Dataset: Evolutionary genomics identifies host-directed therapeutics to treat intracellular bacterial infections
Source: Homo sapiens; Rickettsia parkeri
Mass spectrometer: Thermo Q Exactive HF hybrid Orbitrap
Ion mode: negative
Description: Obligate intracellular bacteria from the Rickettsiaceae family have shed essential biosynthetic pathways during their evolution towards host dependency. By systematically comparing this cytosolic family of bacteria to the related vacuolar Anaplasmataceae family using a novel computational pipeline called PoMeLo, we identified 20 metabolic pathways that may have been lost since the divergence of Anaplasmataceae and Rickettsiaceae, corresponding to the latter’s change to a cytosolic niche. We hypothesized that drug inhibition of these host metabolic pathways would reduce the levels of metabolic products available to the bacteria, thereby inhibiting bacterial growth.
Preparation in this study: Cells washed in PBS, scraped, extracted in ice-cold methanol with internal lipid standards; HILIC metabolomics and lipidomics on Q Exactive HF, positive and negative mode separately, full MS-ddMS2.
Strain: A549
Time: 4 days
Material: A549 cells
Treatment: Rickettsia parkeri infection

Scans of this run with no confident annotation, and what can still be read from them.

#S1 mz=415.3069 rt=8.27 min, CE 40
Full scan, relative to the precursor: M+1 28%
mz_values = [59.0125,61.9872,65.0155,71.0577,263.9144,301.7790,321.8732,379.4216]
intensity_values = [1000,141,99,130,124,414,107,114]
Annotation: Ion formula probably C23H43O6-. A better scan would help confirm this. Much of the strong signal is not assigned to this ion.

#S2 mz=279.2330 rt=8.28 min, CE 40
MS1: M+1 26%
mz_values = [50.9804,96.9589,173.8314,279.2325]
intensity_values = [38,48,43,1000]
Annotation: Ion formula probably C18H31O2-. A better scan would help confirm this.

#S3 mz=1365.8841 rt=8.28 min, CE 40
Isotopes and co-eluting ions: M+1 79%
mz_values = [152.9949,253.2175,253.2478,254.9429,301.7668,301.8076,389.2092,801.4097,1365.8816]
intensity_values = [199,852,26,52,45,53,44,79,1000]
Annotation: A weak lead: CL 64:4, C73H134O17P2, [M+Na-2H]-. Another ion of the same compound would help confirm this.

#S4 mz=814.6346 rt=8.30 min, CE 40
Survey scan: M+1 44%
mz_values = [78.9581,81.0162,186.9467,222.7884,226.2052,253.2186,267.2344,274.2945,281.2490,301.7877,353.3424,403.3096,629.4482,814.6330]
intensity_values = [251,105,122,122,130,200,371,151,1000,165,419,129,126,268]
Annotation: C46H89NO8P-; most likely C46H90NO8P as [M-H]-. No structure assigned. Likely class: Glycerophospholipids. A better scan would help confirm this.

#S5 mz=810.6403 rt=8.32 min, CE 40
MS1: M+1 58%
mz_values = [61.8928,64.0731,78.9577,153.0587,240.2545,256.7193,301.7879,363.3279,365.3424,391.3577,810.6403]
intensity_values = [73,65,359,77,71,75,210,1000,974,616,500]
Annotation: Ion formula probably C47H89NO7P-. Likely class: Glycerophospholipids.

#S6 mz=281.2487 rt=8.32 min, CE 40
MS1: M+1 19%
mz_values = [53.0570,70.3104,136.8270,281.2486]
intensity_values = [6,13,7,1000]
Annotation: Ion formula probably C18H33O2-. A better scan would help confirm this.

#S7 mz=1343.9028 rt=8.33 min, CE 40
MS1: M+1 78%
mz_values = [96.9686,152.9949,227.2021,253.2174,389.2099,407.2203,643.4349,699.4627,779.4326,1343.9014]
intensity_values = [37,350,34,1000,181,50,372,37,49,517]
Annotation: C73H133O17P2-; most likely C73H134O17P2 as [M-H]-. No structure assigned. Likely class: Glycerophospholipids.

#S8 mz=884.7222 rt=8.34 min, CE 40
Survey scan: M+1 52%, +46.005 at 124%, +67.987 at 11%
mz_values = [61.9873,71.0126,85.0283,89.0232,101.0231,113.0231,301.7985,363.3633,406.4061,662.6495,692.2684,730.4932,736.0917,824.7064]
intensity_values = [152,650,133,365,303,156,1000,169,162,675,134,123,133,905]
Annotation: Ion formula probably C51H98NO10-.
